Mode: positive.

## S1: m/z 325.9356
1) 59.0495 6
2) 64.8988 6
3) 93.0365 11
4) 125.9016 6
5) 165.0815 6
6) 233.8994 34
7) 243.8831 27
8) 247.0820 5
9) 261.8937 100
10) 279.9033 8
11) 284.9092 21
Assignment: Likely inorganic or metal-containing ion. tR 27.0 min.

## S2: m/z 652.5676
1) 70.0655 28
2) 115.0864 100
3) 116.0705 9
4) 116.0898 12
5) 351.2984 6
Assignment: Likely formula C39H74N2O5 ([M+H]+, ion C39H75N2O5+). The selected precursor is its M+1 isotope peak. tR 27.0 min.

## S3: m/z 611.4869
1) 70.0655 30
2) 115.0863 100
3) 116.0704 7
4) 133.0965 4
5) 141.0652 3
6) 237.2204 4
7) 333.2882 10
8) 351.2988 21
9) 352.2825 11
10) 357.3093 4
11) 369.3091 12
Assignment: Fragments with one fitting formula: 116.0704 C5H10NO2+, 115.0863 C5H11N2O+, 70.0655 C4H8N+. tR 27.0 min.

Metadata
Organism or sample type: Postechiella marina
Acquired on: Q Exactive Plus
Study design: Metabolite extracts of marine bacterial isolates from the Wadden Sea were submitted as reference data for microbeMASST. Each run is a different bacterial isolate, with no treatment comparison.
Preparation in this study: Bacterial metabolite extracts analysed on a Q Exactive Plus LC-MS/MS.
Setting: Wadden Sea isolate
Material: bacterial metabolite extract
Dataset: microbeMASST submission MPI Bremen
